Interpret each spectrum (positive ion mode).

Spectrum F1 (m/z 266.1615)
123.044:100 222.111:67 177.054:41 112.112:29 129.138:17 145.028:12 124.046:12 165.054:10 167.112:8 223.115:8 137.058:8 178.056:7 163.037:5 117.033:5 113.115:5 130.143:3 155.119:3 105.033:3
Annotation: By mass alone: 129.138 C7H17N2+, 112.112 C7H14N+. Candidate ion formulas, none certain: C12H20N5O2+ (score 0.22, explains 75%). RT = 1.9 min

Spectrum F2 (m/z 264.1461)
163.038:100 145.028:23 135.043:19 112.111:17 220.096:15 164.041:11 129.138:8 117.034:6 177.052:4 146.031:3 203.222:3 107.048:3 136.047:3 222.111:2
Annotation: By mass alone: 129.138 C7H17N2+, 112.111 C7H14N+. Candidate ion formulas, none certain: C12H18N5O2+ (score 0.23, explains 78%). RT = 2.2 min

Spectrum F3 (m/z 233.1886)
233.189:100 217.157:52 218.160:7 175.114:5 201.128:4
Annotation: Best ion formula, uncertain: C16H25O+. RT = 6.4 min.
Peaks:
- 217.157: C15H21O+
- 233.189: C16H25O+ (precursor)

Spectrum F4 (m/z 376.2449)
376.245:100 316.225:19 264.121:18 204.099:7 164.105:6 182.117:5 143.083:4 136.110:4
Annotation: C20H35NNaO4+; most likely C20H35NO4 as [M+Na]+. No structure assigned. RT = 6.8 min.
Peaks:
- 136.110: C7H15NNa+
- 164.105: C8H15NNaO+
- 182.117: C10H16NO2+
- 204.099: C10H15NNaO2+
- 264.121: C12H19NNaO4+
- 316.225: C18H31NNaO2+
- 376.245: C20H35NNaO4+ (precursor)

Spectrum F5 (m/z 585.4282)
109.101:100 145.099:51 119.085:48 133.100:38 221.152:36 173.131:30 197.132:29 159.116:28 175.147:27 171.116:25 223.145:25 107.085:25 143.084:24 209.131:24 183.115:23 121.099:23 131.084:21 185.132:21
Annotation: Tentatively Antheraxanthin, CC(C=CC=C(C)C=CC1=C(C)CC(O)CC1(C)C)=CC=CC=C(C)C=CC=C(C)C=CC12OC1(C)CC(O)CC2(C)C or a related isomer (C40H56O3, [M+H]+). Likely class: Prenol lipids. RT = 8.0 min.
Peaks:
- 107.085: C8H11+
- 109.101: C8H13+
- 119.085: C9H11+
- 131.084: C10H11+
- 143.084: C11H11+
- 159.116: C12H15+
- 171.116: C13H15+
- 173.131: C13H17+
- 175.147: C13H19+
- 185.132: C14H17+
- 197.132: C15H17+
- 209.131: C16H17+
Structure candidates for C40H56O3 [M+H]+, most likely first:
- capsanthin, CC(C=CC=C(C)C=CC(=O)C1(C)CC(O)CC1(C)C)=CC=CC=C(C)C=CC=C(C)C=CC1=C(C)CC(O)CC1(C)C, p=0.30
- Antheraxanthin, CC(C=CC=C(C)C=CC1=C(C)CC(O)CC1(C)C)=CC=CC=C(C)C=CC=C(C)C=CC12OC1(C)CC(O)CC2(C)C, p=0.26
- CC(=O)CCCC(C)(C)C(=O)C=CC(C)=CC=CC(C)=CC=CC=C(C)C=CC=C(C)C=CC12OC1(C)CCCC2(C)C, p=0.06
- something else, p=0.38

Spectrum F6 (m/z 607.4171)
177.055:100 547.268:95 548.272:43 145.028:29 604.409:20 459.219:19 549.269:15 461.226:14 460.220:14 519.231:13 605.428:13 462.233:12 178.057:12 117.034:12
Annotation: Best ion formula, uncertain: C35H59O8+. A better scan would help confirm this. RT = 8.2 min

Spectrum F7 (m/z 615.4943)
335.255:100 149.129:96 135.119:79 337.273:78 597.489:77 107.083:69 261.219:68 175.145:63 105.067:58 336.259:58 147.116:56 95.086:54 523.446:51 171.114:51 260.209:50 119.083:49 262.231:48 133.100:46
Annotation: The ion is C39H67O5+. A better scan would help confirm this. RT = 8.6 min

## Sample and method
Source: Capsicum annuum
Instrument: maXis
Preparation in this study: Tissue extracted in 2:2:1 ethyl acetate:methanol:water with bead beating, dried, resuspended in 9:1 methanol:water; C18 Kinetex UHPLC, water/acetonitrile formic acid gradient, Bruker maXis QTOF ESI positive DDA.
Material: stem
Method: maXis QTOF, C18, positive mode
Title: 3D Nightshade MaXis
